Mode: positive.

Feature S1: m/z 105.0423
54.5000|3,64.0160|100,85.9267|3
Ion formula C4H6N2Na+; adduct and structure open. Another ion of the same compound would help confirm this. Confidence 0.95. tR 12.9 min. Collision energy 53.
Fragment ions: m/z 64.0160 C2H3NNa+ (C2H3N lost)

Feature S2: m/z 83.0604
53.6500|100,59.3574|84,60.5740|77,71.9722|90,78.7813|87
Ion formula C4H7N2+; adduct and structure open. A better scan would help confirm this. Some main peaks are unassigned, so the spectrum may be mixed. tR 12.9 min. Collision energy 53.

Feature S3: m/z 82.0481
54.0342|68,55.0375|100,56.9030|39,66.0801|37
Ion formula C4H5N2+; adduct and structure open. What was isolated is the M+1 isotope of that ion. tR 12.9 min. Collision energy 53.

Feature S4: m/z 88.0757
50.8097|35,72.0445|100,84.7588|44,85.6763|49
Ion formula C4H10NO+; adduct and structure open. A better scan would help confirm this. Some main peaks are unassigned, so the spectrum may be mixed. tR 12.9 min. Collision energy 53.

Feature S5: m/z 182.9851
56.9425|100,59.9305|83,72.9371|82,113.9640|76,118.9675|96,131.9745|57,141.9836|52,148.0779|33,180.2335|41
Reads as inorganic or metal-containing ion. Confidence 0.80. tR 13.0 min. Collision energy 53.

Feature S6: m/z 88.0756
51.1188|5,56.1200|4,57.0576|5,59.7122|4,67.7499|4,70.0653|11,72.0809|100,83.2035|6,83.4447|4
C4H10NO+; most likely C4H9NO as [M+H]+. No structure assigned. tR 13.0 min. Collision energy 53.

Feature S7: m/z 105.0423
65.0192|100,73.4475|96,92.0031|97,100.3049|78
Ion formula C4H6N2Na+; adduct and structure open. Another ion of the same compound would help confirm this. Some main peaks are unassigned, so the spectrum may be mixed. tR 13.0 min. Collision energy 53.

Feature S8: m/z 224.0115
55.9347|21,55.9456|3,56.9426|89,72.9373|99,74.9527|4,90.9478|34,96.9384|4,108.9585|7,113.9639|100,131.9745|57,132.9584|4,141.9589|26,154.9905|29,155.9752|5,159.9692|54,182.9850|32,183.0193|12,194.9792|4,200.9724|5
Reads as inorganic or metal-containing ion. Confidence 0.80. tR 13.0 min. Collision energy 53.

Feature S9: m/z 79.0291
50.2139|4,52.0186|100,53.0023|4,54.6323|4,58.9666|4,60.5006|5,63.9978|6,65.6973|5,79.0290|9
C4H3N2+; most likely C4H2N2 as [M+H]+. No structure assigned. Confidence 0.75. tR 13.0 min. Collision energy 53.
Fragment ions: m/z 52.0186 C3H2N+ (HCN lost); m/z 79.0290 C4H3N2+ (precursor)

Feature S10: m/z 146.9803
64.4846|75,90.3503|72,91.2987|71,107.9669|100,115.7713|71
Reads as inorganic or metal-containing ion. A better scan would help confirm this. Confidence 0.78. tR 13.0 min. Collision energy 53.

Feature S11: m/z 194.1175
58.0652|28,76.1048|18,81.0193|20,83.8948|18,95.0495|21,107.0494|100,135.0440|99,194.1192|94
Mass differences fit C3H9N to 135.0440. tR 13.0 min. Collision energy 53.

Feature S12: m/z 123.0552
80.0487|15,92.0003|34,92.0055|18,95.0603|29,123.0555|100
Ion formula C6H7N2O+; adduct and structure open. tR 13.0 min. Collision energy 53.

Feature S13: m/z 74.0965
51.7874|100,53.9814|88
Ion formula C4H12N+; adduct and structure open. A better scan would help confirm this. Some main peaks are unassigned, so the spectrum may be mixed. tR 13.1 min. Collision energy 53.

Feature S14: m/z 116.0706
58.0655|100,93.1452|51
Ion formula C5H10NO2+; adduct and structure open. A better scan would help confirm this. Confidence 0.97. tR 13.1 min. Collision energy 53.
Fragment ions: m/z 58.0655 C3H8N+ (C2H2O2 lost)

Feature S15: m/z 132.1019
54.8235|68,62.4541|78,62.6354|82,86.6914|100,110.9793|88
Ion formula C6H14NO2+; adduct and structure open. A better scan would help confirm this. Some main peaks are unassigned, so the spectrum may be mixed. tR 13.1 min. Collision energy 53.

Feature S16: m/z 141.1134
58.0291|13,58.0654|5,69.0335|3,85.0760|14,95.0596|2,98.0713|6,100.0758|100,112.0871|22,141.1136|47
Ion formula C6H13N4+; adduct and structure open. tR 13.2 min. Collision energy 53.

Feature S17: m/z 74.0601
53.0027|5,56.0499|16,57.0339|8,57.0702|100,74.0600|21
C3H8NO+; most likely C3H7NO as [M+H]+. No structure assigned. The spectrum may be mixed. tR 13.2 min. Collision energy 53.

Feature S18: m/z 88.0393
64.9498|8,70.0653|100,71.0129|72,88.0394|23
Ion formula C3H6NO2+; adduct and structure open. The spectrum may be mixed. tR 13.2 min. Collision energy 53.

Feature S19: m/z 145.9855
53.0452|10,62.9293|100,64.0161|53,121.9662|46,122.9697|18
Reads as inorganic or metal-containing ion. Confidence 0.80. tR 13.2 min. Collision energy 53.

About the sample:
MS platform: Thermo Q Exactive Orbitrap
Study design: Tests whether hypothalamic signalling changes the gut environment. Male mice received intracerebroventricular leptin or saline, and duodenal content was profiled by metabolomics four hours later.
Run type: blank
Dataset: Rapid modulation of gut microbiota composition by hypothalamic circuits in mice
